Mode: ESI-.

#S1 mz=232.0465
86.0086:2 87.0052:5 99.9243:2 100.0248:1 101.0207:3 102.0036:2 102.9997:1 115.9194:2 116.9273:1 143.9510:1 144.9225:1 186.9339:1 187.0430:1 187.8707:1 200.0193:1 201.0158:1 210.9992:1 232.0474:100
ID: Losses from the precursor: CH4O to 200.0193. Eluted at 1007 s. Energy setting: 30.

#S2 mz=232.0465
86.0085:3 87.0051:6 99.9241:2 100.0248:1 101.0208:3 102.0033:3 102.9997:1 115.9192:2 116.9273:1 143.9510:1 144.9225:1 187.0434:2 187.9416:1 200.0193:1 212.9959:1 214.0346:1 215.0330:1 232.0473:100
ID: Losses from the precursor: H2O to 214.0346, CH4O to 200.0193. Eluted at 965 s. Energy setting: 30.

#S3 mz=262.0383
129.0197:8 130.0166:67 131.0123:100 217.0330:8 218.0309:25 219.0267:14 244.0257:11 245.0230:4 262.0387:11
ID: Reads as metal adduct ion. Confidence 0.60. Eluted at 905 s. Energy setting: 30.

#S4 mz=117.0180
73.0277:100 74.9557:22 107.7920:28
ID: Reads as inorganic or metal-containing ion. This scan alone may not settle the call. Confidence 0.78. Eluted at 928 s. Energy setting: 30.

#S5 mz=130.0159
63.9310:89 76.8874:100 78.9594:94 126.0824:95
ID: Reads as inorganic or metal-containing ion. Confidence 0.65. Eluted at 1005 s. Energy setting: 30.

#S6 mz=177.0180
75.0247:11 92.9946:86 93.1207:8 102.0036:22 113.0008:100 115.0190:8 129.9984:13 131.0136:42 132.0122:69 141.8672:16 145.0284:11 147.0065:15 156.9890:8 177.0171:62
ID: Losses from the precursor: CH2O to 147.0065, CH2O2 + H2O to 113.0008. Eluted at 1022 s. Energy setting: 30.

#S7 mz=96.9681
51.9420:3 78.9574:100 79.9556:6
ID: Reads as inorganic or metal-containing ion. Confidence 0.65. Eluted at 993 s. Energy setting: 30.

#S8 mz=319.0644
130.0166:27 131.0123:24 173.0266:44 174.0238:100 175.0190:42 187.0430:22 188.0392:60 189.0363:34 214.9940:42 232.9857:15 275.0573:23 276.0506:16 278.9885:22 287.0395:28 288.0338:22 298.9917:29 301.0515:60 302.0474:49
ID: Losses from the precursor: H2O to 301.0515. Tentative formulas, best first: C15H13FN2O3P- (score 0.36, explains 59%). Eluted at 935 s. Energy setting: 30.

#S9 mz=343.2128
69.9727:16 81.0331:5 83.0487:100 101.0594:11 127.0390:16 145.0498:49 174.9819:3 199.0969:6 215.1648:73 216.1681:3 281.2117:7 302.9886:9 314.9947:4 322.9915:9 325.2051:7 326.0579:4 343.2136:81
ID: No confident match or formula. Eluted at 908 s. Energy setting: 30.

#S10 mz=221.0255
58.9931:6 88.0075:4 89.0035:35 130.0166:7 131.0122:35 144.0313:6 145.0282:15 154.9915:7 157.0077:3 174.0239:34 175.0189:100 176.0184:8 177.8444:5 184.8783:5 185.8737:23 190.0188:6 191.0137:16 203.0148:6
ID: Losses from the precursor: CH2O to 191.0137, CH2O2 to 175.0189. Eluted at 1004 s. Energy setting: 30.

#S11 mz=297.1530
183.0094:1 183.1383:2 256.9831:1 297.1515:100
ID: Ion formula probably C16H25O3S-. This scan alone may not settle the call. Confidence 0.78. Eluted at 991 s. Energy setting: 30.
Peak formulas, by exact mass: m/z 183.1383 C11H19O2- loss of C5H6OS; m/z 297.1515 precursor

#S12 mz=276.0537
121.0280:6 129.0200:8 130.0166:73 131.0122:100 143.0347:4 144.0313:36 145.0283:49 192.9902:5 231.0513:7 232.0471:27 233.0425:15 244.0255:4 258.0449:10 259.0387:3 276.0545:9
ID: Tentative formulas, best first: C13H11ClN3O2- (score 0.19, explains 57%). Eluted at 993 s. Energy setting: 30.

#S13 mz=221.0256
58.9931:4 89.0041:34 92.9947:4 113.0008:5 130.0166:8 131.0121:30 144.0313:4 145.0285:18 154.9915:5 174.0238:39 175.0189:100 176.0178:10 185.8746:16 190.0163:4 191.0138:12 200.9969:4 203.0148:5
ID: Losses from the precursor: CH2O to 191.0138, CH2O2 to 175.0189. Eluted at 983 s. Energy setting: 30.

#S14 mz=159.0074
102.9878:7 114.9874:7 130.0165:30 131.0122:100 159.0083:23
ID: Ion C9H3O3-, likely [M-H]- of C9H4O3; structure open. Confidence 0.84. Eluted at 955 s. Energy setting: 30.

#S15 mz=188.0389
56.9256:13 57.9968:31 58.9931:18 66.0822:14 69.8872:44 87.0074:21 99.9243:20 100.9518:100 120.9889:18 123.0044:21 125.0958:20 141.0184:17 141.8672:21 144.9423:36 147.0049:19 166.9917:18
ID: No confident match or formula. Eluted at 996 s. Energy setting: 30.

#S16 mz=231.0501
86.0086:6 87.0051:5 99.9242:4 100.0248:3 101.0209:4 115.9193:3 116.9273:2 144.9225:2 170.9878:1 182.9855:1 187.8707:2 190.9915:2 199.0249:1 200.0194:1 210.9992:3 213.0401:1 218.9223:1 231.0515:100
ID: Reads as inorganic or metal-containing ion. This scan alone may not settle the call. Confidence 0.78. Eluted at 960 s. Energy setting: 30.

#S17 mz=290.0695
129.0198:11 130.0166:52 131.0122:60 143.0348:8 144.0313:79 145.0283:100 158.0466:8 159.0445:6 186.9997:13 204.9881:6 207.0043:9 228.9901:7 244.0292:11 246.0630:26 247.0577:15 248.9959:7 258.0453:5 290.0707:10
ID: Tentative formulas, best first: C14H13ClN3O2- (score 0.15, explains 48%). Eluted at 1010 s. Energy setting: 30.

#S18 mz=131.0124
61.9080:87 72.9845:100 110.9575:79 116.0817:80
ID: Reads as inorganic or metal-containing ion. Confidence 0.65. Eluted at 1003 s. Energy setting: 30.

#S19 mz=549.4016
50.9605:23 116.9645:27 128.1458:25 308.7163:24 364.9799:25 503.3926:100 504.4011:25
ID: Losses from the precursor: CH2O2 to 503.3926. Tentative formulas, best first: C29H57O9- (score 0.39, explains 25%); C30H61O4S2- (score 0.10, explains 51%). Eluted at 1041 s. Energy setting: 30.

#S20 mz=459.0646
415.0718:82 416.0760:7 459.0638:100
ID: Losses from the precursor: CO2 to 415.0718. Tentative formulas, best first: C16H19N4O8S2- (score 0.12, explains 55%). Eluted at 948 s. Energy setting: 30.

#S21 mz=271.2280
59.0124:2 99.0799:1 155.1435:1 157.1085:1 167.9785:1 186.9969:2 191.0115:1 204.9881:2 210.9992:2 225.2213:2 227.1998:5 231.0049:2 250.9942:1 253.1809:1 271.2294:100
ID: Losses from the precursor: CH2O2 to 225.2213. Eluted at 987 s. Energy setting: 30.

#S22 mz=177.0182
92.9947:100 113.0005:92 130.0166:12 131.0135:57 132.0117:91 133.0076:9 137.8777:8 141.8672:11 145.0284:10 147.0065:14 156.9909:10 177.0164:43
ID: Losses from the precursor: CH2O to 147.0065, CH2O2 + H2O to 113.0005. Eluted at 929 s. Energy setting: 30.

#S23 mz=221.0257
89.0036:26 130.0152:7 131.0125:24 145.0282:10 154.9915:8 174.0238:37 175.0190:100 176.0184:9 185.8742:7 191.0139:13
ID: Losses from the precursor: CH2O2 to 175.0190. The spectrum may be mixed. Eluted at 931 s. Energy setting: 30.

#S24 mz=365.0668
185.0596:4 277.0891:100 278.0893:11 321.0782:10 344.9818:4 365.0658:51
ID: Tentative formulas, best first: C18H13ClF3N2O- (score 0.31, explains 65%). Eluted at 895 s. Energy setting: 30.

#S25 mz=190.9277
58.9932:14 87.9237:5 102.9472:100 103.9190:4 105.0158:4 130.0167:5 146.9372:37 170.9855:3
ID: Reads as inorganic or metal-containing ion. Confidence 0.80. Eluted at 920 s. Energy setting: 30.

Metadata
Sample origin: Homo sapiens
MS platform: Agilent 6545 QTOF
Preparation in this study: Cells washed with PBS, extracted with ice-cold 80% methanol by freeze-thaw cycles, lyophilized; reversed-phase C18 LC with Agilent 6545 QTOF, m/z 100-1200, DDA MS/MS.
Run details: strain: MDA-MB-231; extract: 80% methanol; genotype: KDM2B knockdown (shKDM2B); material: breast cancer cells; chromatography: Reversed phase; Agilent InfityLab Poroshell 120 SB-C18 (100 x 2.1mm, 2.7um)
Data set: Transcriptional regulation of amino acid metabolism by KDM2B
